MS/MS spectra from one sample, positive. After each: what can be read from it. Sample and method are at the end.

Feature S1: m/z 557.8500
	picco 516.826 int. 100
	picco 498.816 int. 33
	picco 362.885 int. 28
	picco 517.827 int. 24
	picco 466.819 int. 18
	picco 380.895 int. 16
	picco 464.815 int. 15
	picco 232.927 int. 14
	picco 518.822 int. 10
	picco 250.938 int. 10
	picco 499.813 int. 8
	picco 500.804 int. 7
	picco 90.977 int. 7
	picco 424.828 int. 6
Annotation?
Reads as inorganic or metal-containing ion. Observed at 417 s.

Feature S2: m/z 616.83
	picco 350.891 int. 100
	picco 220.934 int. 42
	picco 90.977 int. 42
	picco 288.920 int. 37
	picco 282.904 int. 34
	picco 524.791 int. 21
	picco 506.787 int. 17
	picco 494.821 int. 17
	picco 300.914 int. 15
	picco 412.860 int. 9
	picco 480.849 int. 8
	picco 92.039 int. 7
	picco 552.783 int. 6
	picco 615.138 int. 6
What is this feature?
Reads as inorganic or metal-containing ion. Observed at 401 s.

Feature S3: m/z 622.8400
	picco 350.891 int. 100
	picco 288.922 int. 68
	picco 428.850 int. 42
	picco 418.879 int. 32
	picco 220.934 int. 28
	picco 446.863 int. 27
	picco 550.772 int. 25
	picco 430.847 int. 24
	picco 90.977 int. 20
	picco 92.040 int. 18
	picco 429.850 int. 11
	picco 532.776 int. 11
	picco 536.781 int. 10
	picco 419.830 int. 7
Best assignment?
Reads as inorganic or metal-containing ion. Observed at 412 s.

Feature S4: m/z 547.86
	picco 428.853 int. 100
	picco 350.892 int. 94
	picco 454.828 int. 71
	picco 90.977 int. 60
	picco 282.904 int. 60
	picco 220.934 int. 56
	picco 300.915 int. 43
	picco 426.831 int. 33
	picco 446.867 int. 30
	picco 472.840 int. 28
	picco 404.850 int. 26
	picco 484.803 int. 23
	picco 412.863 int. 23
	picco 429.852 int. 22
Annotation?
Reads as inorganic or metal-containing ion. Observed at 406 s.

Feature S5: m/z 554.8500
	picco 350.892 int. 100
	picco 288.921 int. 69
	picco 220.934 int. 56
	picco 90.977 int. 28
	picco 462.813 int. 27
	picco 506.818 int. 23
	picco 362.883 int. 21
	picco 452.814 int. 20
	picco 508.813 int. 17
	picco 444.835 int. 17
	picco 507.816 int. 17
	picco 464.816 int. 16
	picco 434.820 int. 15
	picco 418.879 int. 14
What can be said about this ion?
Reads as inorganic or metal-containing ion. Observed at 417 s.

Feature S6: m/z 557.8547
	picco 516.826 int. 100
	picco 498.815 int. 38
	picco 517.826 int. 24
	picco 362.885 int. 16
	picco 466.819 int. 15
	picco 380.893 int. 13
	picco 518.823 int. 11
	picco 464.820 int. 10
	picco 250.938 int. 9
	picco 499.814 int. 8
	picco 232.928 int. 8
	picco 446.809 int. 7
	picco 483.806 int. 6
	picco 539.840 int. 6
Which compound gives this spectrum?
Reads as inorganic or metal-containing ion. Observed at 398 s.

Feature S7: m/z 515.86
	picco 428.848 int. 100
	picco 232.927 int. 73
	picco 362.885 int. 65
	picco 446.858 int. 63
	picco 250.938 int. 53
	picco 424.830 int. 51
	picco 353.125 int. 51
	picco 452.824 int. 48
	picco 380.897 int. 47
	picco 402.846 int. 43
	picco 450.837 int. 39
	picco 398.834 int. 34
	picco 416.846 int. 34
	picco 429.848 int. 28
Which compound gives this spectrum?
Reads as inorganic or metal-containing ion. Observed at 401 s.

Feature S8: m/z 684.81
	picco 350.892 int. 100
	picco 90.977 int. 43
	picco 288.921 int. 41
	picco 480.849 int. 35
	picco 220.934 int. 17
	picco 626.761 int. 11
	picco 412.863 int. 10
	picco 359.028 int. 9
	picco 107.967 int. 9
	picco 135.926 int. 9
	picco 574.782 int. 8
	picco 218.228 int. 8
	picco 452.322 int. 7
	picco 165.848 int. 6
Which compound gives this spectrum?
Reads as inorganic or metal-containing ion. Observed at 415 s.

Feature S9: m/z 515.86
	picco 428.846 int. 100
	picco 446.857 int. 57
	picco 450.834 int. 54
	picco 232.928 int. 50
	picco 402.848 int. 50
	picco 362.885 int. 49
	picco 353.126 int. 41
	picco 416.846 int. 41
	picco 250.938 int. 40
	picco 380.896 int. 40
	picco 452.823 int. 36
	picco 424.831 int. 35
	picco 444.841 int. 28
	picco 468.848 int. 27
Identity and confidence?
Reads as inorganic or metal-containing ion. Observed at 407 s.

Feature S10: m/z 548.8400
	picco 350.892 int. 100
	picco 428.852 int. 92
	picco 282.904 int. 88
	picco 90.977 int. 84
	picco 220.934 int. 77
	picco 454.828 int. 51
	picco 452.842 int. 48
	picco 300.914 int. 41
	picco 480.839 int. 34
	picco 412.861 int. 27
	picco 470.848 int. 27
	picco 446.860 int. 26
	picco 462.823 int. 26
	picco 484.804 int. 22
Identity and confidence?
Reads as inorganic or metal-containing ion. Observed at 398 s.

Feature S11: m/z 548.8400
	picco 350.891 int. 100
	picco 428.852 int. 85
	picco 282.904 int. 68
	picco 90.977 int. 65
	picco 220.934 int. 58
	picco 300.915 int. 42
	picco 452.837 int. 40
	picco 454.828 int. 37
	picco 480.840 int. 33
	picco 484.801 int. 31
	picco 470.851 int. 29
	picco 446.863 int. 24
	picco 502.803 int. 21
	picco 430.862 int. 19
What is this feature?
Reads as inorganic or metal-containing ion. Observed at 410 s.

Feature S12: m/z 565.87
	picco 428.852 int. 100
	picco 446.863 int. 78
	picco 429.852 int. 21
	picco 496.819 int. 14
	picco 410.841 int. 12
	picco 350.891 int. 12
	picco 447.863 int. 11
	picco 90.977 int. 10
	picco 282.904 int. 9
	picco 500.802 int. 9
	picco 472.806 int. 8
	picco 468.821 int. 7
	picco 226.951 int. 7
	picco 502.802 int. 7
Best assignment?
Reads as inorganic or metal-containing ion. Observed at 402 s.

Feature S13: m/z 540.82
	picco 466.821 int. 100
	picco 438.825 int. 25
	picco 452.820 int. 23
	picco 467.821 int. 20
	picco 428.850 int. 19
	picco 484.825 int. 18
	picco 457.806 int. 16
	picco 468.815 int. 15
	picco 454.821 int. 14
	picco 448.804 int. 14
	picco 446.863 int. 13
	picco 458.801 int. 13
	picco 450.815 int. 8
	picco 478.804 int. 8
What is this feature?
Reads as inorganic or metal-containing ion. Observed at 408 s.

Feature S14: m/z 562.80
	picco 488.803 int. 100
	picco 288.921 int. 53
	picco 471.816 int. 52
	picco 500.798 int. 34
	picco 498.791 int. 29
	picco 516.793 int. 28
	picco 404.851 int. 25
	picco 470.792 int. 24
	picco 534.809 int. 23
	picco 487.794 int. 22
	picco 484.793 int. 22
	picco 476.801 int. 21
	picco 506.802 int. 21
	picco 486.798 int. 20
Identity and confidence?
Reads as inorganic or metal-containing ion. Observed at 411 s.

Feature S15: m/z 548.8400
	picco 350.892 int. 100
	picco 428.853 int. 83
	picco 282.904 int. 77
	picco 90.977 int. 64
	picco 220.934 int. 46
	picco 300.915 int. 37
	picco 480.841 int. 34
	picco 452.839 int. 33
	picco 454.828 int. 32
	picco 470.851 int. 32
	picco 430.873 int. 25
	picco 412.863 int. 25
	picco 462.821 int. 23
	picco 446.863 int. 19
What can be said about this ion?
Reads as inorganic or metal-containing ion. Observed at 404 s.

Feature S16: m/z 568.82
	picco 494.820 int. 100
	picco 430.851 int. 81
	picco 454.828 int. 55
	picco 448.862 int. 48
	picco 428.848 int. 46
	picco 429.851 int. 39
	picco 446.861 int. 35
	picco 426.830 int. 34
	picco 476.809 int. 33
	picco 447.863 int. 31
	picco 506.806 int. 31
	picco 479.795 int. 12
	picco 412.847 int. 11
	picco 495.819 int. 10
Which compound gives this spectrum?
Reads as inorganic or metal-containing ion. Observed at 408 s.

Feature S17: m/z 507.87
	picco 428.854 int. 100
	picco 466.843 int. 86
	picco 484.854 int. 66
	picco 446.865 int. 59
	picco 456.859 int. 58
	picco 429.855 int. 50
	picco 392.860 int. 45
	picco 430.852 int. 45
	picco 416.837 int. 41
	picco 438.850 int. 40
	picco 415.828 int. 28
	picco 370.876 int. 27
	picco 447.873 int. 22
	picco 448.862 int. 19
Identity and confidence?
Reads as inorganic or metal-containing ion. Observed at 411 s.

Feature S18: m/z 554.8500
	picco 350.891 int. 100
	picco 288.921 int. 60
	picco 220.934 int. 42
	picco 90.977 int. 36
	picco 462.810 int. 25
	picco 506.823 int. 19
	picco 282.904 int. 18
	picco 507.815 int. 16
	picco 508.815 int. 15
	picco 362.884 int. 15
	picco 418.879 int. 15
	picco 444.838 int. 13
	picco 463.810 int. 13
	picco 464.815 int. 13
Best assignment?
Reads as inorganic or metal-containing ion. Observed at 401 s.

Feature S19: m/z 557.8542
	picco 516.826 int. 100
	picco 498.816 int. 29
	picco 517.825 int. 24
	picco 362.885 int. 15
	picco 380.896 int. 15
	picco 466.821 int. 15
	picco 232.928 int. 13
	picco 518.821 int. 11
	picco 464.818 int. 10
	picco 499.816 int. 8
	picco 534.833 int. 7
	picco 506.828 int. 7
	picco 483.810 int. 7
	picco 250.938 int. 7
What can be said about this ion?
Reads as inorganic or metal-containing ion. Observed at 404 s.

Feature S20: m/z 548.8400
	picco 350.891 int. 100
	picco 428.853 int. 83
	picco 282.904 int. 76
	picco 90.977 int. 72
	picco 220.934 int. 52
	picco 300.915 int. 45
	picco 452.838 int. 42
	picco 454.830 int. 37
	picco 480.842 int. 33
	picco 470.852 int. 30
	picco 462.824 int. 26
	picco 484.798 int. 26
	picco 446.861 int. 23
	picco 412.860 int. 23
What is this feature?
Reads as inorganic or metal-containing ion. Observed at 416 s.

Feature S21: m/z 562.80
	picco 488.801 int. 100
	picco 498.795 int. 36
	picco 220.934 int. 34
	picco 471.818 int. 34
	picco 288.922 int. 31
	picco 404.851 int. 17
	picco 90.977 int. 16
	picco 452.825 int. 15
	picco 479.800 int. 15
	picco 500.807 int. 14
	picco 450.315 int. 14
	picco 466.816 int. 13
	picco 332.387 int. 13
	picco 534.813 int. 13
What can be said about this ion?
Reads as inorganic or metal-containing ion. Observed at 403 s.

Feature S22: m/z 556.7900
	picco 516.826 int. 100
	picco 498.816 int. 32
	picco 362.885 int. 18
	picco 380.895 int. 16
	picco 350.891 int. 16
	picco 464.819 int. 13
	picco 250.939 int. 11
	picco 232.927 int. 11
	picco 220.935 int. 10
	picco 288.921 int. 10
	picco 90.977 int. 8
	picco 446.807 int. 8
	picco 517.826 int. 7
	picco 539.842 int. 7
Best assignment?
Reads as inorganic or metal-containing ion. Observed at 404 s.

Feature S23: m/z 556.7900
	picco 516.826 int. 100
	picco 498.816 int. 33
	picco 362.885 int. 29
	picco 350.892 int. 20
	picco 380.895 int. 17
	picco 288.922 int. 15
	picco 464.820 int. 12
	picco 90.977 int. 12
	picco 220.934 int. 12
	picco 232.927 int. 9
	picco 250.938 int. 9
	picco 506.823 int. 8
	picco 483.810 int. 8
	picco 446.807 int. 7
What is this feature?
Reads as inorganic or metal-containing ion. Observed at 415 s.

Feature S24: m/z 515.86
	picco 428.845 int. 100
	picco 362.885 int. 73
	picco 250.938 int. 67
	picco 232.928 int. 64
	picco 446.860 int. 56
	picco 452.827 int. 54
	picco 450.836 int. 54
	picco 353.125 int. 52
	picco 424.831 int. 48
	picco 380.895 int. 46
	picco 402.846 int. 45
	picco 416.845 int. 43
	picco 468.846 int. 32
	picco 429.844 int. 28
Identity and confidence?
Reads as inorganic or metal-containing ion. Observed at 414 s.

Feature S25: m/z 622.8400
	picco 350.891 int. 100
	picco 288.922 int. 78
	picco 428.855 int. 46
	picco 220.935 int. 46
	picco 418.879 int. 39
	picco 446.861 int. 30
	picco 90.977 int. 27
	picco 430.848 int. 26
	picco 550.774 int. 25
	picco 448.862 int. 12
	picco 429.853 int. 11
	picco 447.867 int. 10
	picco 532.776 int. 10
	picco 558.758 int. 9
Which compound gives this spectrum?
Reads as inorganic or metal-containing ion. Observed at 396 s.

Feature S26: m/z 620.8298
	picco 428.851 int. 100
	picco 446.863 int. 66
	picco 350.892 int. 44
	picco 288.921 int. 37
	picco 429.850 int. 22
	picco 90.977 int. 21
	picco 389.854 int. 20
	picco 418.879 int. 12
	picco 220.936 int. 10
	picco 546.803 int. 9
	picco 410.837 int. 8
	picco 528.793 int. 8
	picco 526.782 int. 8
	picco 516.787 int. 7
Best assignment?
Reads as inorganic or metal-containing ion. Observed at 403 s.

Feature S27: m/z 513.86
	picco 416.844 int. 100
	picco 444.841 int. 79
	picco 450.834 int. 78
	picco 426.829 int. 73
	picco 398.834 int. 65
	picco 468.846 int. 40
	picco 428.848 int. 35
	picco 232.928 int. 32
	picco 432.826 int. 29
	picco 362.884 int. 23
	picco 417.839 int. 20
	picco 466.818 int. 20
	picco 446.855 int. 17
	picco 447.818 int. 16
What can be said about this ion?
Reads as inorganic or metal-containing ion. Observed at 400 s.

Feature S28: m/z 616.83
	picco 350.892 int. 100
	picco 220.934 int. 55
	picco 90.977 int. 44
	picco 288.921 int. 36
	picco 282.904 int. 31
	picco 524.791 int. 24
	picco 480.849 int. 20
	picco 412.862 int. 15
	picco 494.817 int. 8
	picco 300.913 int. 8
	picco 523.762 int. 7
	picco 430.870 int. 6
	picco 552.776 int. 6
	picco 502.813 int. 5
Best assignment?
Reads as inorganic or metal-containing ion. Observed at 407 s.

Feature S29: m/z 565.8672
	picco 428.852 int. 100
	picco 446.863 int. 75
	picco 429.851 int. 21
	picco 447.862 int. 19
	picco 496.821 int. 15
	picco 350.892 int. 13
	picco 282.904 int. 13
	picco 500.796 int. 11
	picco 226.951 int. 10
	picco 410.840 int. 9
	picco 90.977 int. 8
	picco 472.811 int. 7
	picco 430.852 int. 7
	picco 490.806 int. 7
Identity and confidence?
Reads as inorganic or metal-containing ion. Observed at 411 s.

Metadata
Sample origin: Nostoc punctiforme
Mass spectrometer: Q Exactive
Preparation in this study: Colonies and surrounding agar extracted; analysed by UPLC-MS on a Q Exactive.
Extract: colony and surrounding agar
Genotype: pks2 knockout
Strain: ATCC 29133 (PCC 73102)
Title: Nostoc punctiforme ATCC 29133
Repository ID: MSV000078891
